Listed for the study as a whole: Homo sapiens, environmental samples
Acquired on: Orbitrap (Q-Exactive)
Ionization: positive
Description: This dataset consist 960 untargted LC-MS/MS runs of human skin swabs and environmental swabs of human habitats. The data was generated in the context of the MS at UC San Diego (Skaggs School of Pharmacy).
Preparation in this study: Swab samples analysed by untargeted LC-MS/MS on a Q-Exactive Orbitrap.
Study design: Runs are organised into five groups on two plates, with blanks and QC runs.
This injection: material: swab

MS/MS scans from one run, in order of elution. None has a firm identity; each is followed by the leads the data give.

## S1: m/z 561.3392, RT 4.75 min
> 50 %: 561.341 [C30H50NaO8+ (precursor)] | 15–50 %: 95.086 [C7H11+]	107.086 [C8H11+]	125.096 [C8H13O+]	227.127 [C12H19O4+] | 4–15 %: 81.070 [C6H9+]	83.050 [C5H7O+]	83.087	93.070 [C7H9+]	97.102 [C7H13+]	99.044 [C5H7O2+]	109.065 [C7H9O+]	109.101 [C8H13+]	121.102 [C9H13+]	123.081	189.115	217.147	447.279
Assignment: C30H50NaO8+; most likely C30H50O8 as [M+Na]+. No structure assigned. A better scan would help confirm this.

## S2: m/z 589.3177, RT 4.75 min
> 50 %: 125.096 [C8H13O+]	189.112 [C9H17O4+]	227.128 [C12H19O4+] | 15–50 %: 83.086 [C6H11+]	97.102 [C7H13+]	107.086 [C8H11+]	153.091 [C9H13O2+]	213.112 [C11H17O4+]	245.138 [C12H21O5+]	293.211 [C18H29O3+]	383.206 [C20H31O7+]	399.237 [C21H35O7+ (C8H14O5 lost)]	401.217 [C20H33O8+ (C9H16O4 lost)] | 4–15 %: 109.101 [C8H13+]	111.081 [C7H11O+]	175.096 [C8H15O4+]	397.222 [C21H33O7+ (C8H16O5 lost)]	415.232 [C21H35O8+ (C8H14O4 lost)]
Assignment: Best ion formula, uncertain: C29H49O12+.

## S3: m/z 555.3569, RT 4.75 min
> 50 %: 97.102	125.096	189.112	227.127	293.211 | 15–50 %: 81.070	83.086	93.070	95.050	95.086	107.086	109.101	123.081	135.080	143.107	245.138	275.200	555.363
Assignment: Tentative formulas, best first: C27H57O7P2+, score 0.74. Top candidate: [M+H]+ of C27H56O7P2. If C27H57O7P2+: main product ions: 293.211 C18H29O3+, 275.200 C18H27O2+, 227.127 C12H19O4+, 189.112 C9H17O4+, 143.107 C8H15O2+, 135.080 C9H11O+, 125.096 C8H13O+, 109.101 C8H13+, 107.086 C8H11+, 97.102 C7H13+, 95.086 C7H11+, 95.050 C6H7O+, 93.070 C7H9+, 83.086 C6H11+, 81.070 C6H9+. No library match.

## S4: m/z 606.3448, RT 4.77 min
> 50 %: 125.096 [C8H13O+]	189.112 [C9H17O4+]	227.128 [C12H19O4+] | 15–50 %: 83.086 [C6H11+]	97.102 [C7H13+]	153.091 [C9H13O2+]	175.096 [C8H15O4+]	213.112 [C11H17O4+]	245.138 [C12H21O5+]	383.205 [C20H31O7+]	397.222 [C21H33O7+]	401.216 [C20H33O8+]	415.232 [C21H35O8+ (C8H17NO4 lost)]	553.298 [C29H45O10+ (2 H2O + NH3 lost)]	571.310 [C29H47O11+ (H2O + NH3 lost)] | 4–15 %: 111.081 [C7H11O+]	171.102 [C9H15O3+]	228.131
Assignment: Best ion formula, uncertain: C29H52NO12+.

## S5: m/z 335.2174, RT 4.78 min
> 50 %: 136.052 [C8H8O2+•]	335.219 [C18H32NaO4+ (precursor)] | 15–50 %: 81.070 [C6H9+]	124.112	248.201 | 4–15 %: 93.070 [C7H9+]	95.086 [C7H11+]	99.081 [C6H11O+]	105.070 [C8H9+]	107.086 [C8H11+]	109.102 [C8H13+]	119.086 [C9H11+]	121.101 [C9H13+]	123.081	123.117 [C9H15+]	125.096 [C8H13O+]	151.112 [C10H15O+ (C8H17NaO3 lost)]	291.195
Assignment: Best ion formula, uncertain: C18H32NaO4+. A better scan would help confirm this.

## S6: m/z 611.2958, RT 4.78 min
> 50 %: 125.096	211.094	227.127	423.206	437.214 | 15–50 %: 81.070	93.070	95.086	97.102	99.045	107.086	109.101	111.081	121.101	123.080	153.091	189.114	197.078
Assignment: Low-mass fragments fit 125.096 C8H13O+, 121.101 C9H13+, 111.081 C7H11O+, 109.101 C8H13+, 107.086 C8H11+, 99.045 C5H7O2+, 97.102 C7H13+, 95.086 C7H11+, 93.070 C7H9+, 81.070 C6H9+. No formula scored well. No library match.

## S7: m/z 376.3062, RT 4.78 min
> 50 %: 109.101 [C8H13+]	173.117 [C9H17O3+]	201.148 [C11H21O3+ (C9H21NO2 lost)] | 15–50 %: 81.070 [C6H9+]	93.070 [C7H9+]	95.086 [C7H11+]	97.102 [C7H13+]	107.086 [C8H11+]	121.101 [C9H13+]	125.096 [C8H13O+]	135.117 [C10H15+]	149.132 [C11H17+]	155.106 [C9H15O2+]	195.138 [C12H19O2+ (C8H23NO3 lost)]	217.143 [C11H21O4+ (C9H21NO lost)]	227.200 [C14H27O2+ (C6H15NO3 lost)]	277.216 [C18H29O2+ (C2H13NO3 lost)]	343.247
Assignment: C20H42NO5+; most likely C20H38O5 as [M+NH4]+. No structure assigned. A better scan would help confirm this.

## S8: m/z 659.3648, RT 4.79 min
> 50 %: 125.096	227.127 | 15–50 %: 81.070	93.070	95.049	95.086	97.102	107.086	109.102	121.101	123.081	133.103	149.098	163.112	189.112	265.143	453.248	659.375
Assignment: Low-mass fragments fit 121.101 C9H13+, 109.102 C8H13+, 107.086 C8H11+, 97.102 C7H13+, 95.086 C7H11+, 95.049 C6H7O+, 93.070 C7H9+, 81.070 C6H9+. Tentative formulas, best first: C33H55O13+, score 0.45. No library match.

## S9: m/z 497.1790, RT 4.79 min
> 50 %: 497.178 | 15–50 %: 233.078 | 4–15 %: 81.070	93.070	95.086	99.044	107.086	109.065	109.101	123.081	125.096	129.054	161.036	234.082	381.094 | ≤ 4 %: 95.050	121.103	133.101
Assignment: Low-mass fragments fit 133.101 C10H13+, 125.096 C8H13O+, 109.101 C8H13+, 109.065 C7H9O+, 107.086 C8H11+, 99.044 C5H7O2+, 95.086 C7H11+, 95.050 C6H7O+, 93.070 C7H9+, 81.070 C6H9+. No formula scored well. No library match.

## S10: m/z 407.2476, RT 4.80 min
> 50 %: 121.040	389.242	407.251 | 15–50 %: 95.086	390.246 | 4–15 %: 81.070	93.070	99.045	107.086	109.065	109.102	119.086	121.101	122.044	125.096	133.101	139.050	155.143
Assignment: Low-mass fragments fit 139.050 C6H7N2O2+, 133.101 C10H13+, 125.096 C8H13O+, 121.101 C9H13+, 119.086 C9H11+, 109.102 C8H13+, 109.065 C7H9O+, 107.086 C8H11+, 99.045 C5H7O2+, 95.086 C7H11+, 93.070 C7H9+, 81.070 C6H9+. No formula scored well. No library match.

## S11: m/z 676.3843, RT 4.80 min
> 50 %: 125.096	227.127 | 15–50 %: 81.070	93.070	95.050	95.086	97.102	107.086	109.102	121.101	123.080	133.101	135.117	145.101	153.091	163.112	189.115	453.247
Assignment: Low-mass fragments fit 145.101 C11H13+, 135.117 C10H15+, 133.101 C10H13+, 125.096 C8H13O+, 121.101 C9H13+, 109.102 C8H13+, 107.086 C8H11+, 97.102 C7H13+, 95.086 C7H11+, 95.050 C6H7O+, 93.070 C7H9+, 81.070 C6H9+. Tentative formulas, best first: C40H54NO8+, score 0.28. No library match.

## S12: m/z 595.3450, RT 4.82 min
> 50 %: 595.345 [C30H52NaO10+ (precursor)] | 15–50 %: 125.096 [C8H13O+]	409.218 [C20H34NaO7+ (C10H18O3 lost)] | 4–15 %: 81.070 [C6H9+]	95.086 [C7H11+]	97.102 [C7H13+]	107.086 [C8H11+]	109.102 [C8H13+]	121.101 [C9H13+]	123.081	133.101 [C10H13+]	183.100 [C8H16NaO3+]	189.115	211.094 [C9H16NaO4+]	227.128 [C12H19O4+]	351.214 [C18H32NaO5+]	407.241	437.212 [C21H34NaO8+ (C9H18O2 lost)]
Assignment: Best ion formula, uncertain: C30H52NaO10+.

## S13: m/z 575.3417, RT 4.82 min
> 50 %: 97.102 [C7H13+]	125.096 [C8H13O+]	189.112 [C9H17O4+]	227.128 [C12H19O4+] | 15–50 %: 83.086 [C6H11+]	107.086 [C8H11+]	153.091 [C9H13O2+]	171.102 [C9H15O3+]	245.138 [C12H21O5+]	369.227 [C20H33O6+]	387.237 [C20H35O7+ (C9H16O4 lost)]	415.232 [C21H35O8+ (C8H16O3 lost)]	539.321 [C29H47O9+ (2 H2O lost)] | 4–15 %: 143.107 [C8H15O2+]	228.131	388.241	397.222 [C21H33O7+ (C8H18O4 lost)]	557.331 [C29H49O10+ (H2O lost)]
Assignment: Best ion formula, uncertain: C29H51O11+.

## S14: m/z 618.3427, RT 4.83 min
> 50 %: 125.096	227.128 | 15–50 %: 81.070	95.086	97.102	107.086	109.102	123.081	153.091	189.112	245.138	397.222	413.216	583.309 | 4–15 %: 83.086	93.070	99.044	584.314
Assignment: Low-mass fragments fit 125.096 C8H13O+, 109.102 C8H13+, 107.086 C8H11+, 99.044 C5H7O2+, 97.102 C7H13+, 95.086 C7H11+, 93.070 C7H9+, 83.086 C6H11+, 81.070 C6H9+. No formula scored well. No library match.

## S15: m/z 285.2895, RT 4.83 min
> 50 %: 240.232 [C15H30NO+ (C2H7N lost)]	285.290 [C17H37N2O+ (precursor)] | 15–50 %: 117.055	241.236 | 4–15 %: 81.070 [C6H9+]	95.086 [C7H11+ (C10H26N2O lost)]	99.081 [C6H11O+ (C11H26N2 lost)]	109.102 [C8H13+ (C9H24N2O lost)]	141.091	169.122 | ≤ 4 %: 83.086	93.070	99.045	107.086	121.102	268.263
Assignment: [M+H]+ of C17H36N2O; probably N-[3-(Dimethylamino)propyl]dodecanamide, CCCCCCCCCCCC(=O)NCCCN(C)C or a near isomer.
Chance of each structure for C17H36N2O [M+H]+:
- N-[3-(Dimethylamino)propyl]dodecanamide, CCCCCCCCCCCC(=O)NCCCN(C)C, p=0.82
- other, p=0.18

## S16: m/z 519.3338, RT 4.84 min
> 50 %: 519.333 [C30H47O7+ (precursor)] | 15–50 %: 107.086 [C8H11+] | 4–15 %: 81.070 [C6H9+]	93.070 [C7H9+]	95.086 [C7H11+]	97.102 [C7H13+]	109.065 [C7H9O+]	109.101 [C8H13+]	119.086 [C9H11+]	121.101 [C9H13+]	123.081	125.096 [C8H13O+]	133.101 [C10H13+]	135.081 [C9H11O+]	145.101 [C11H13+]	149.096 [C10H13O+]	163.112 [C11H15O+]	230.248
Assignment: Best ion formula, uncertain: C30H47O7+. A better scan would help confirm this.
Chance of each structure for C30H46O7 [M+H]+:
- Cucurbitacin F, CC(C)(O)C=CC(=O)C(C)(O)C1C(O)CC2(C)C3CC=C4C(CC(O)C(O)C4(C)C)C3(C)C(=O)CC12C, p=0.12
- other, p=0.88

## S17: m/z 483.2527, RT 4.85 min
> 50 %: 483.256 [C23H40NaO9+ (precursor)] | 15–50 %: 239.125 [C11H20NaO4+] | 4–15 %: 81.070 [C6H9+]	95.086 [C7H11+]	97.102 [C7H13+]	107.086 [C8H11+]	125.096 [C8H13O+]	189.112 [C9H17O4+]	211.094 [C9H16NaO4+]	267.120 [C12H20NaO5+]	295.151 [C14H24NaO5+ (C9H16O4 lost)] | ≤ 4 %: 93.070 [C7H9+]	99.044 [C5H7O2+]	109.101 [C8H13+]	119.087	133.101 [C10H13+]	149.096 [C10H13O+]	240.129
Assignment: Best ion formula, uncertain: C23H40NaO9+.

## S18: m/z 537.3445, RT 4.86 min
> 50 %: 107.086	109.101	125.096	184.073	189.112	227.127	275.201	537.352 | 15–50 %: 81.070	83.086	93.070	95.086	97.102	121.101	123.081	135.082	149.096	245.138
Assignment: Low-mass fragments fit 125.096 C8H13O+, 121.101 C9H13+, 109.101 C8H13+, 107.086 C8H11+, 97.102 C7H13+, 95.086 C7H11+, 93.070 C7H9+, 83.086 C6H11+, 81.070 C6H9+. Tentative formulas, best first: C30H49O8+, score 0.15. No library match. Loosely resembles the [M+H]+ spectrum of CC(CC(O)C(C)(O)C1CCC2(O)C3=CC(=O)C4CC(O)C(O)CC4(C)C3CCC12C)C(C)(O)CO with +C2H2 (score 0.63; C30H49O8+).

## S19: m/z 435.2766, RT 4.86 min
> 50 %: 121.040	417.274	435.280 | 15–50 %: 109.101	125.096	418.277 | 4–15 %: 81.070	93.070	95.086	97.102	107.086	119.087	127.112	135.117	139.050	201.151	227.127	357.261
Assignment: Low-mass fragments fit 139.050 C6H7N2O2+, 135.117 C10H15+, 109.101 C8H13+, 107.086 C8H11+, 97.102 C7H13+, 95.086 C7H11+, 93.070 C7H9+, 81.070 C6H9+. No formula scored well. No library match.

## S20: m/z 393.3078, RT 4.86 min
> 50 %: 335.303 [C19H40N2NaO+ (C2H2O2 lost)]	393.308 [C21H42N2NaO3+ (precursor)] | 15–50 %: 126.053 [C4H9NNaO2+]	268.263 [C17H34NO+ (C4H8NNaO2 lost)]	290.245 [C17H33NNaO+ (C4H9NO2 lost)] | 4–15 %: 269.267	291.249	336.306 | ≤ 4 %: 81.070	95.086 [C7H11+]	107.086	109.102	125.096 [C8H13O+]	127.056	149.023
Assignment: [M+Na]+ of C21H42N2O3; probably Myristamidopropyl betaine, CCCCCCCCCCCCCC(=O)NCCC[N+](C)(C)CC(=O)[O-] or a near isomer. Class: Carboxylic acids and derivatives.
Chance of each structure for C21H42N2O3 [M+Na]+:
- Myristamidopropyl betaine, CCCCCCCCCCCCCC(=O)NCCC[N+](C)(C)CC(=O)[O-], p=0.71
- other, p=0.29

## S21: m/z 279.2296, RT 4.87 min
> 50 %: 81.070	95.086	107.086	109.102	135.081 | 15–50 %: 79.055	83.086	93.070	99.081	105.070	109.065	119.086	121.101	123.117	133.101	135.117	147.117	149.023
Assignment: Low-mass fragments fit 99.081 C6H11O+, 83.086 C6H11+, 79.055 C6H7+. Tentative formulas, best first: C16H32NaO2+, score 0.12. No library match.

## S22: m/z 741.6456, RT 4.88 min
> 50 %: 268.263 [C17H34NO+] | 15–50 %: 269.267 | 4–15 %: 371.327 [C21H43N2O3+] | ≤ 4 %: 372.330
Assignment: Best ion formula, uncertain: C42H85N4O6+.
Chance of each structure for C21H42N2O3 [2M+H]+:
- Myristamidopropyl betaine, CCCCCCCCCCCCCC(=O)NCCC[N+](C)(C)CC(=O)[O-], p=0.30
- other, p=0.70

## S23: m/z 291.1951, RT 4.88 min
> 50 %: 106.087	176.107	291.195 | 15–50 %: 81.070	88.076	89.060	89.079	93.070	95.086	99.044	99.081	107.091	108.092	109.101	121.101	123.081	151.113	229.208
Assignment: The ion is C18H27O3+. A better scan would help confirm this.

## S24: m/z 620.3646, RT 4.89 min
> 50 %: 125.096 [C8H13O+]	189.112 [C9H17O4+]	227.128 [C12H19O4+]	415.232 [C21H35O8+] | 15–50 %: 97.102 [C7H13+]	153.091 [C9H13O2+]	397.222 [C21H33O7+]	567.316 [C30H47O10+ (2 H2O + NH3 lost)] | 4–15 %: 83.086 [C6H11+]	107.086 [C8H11+]	171.101 [C9H15O3+]	228.131	245.138 [C12H21O5+]	379.211	398.225	416.235	549.305 [C30H45O9+ (H9NO3 lost)]	585.326 [C30H49O11+ (H2O + NH3 lost)]
Assignment: Best ion formula, uncertain: C30H54NO12+.

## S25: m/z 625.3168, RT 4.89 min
> 50 %: 625.318 [C30H50NaO12+ (precursor)] | 15–50 %: 211.094 [C9H16NaO4+]	227.127 [C12H19O4+]	437.214 [C21H34NaO8+ (C9H16O4 lost)] | 4–15 %: 81.070 [C6H9+]	93.070 [C7H9+]	95.086 [C7H11+]	97.102 [C7H13+]	99.044 [C5H7O2+]	107.086 [C8H11+]	109.065 [C7H9O+]	109.101 [C8H13+]	123.081	125.096 [C8H13O+]	133.101 [C10H13+]	135.080 [C9H11O+]	189.112 [C9H17O4+]	438.217
Assignment: Best ion formula, uncertain: C30H50NaO12+.
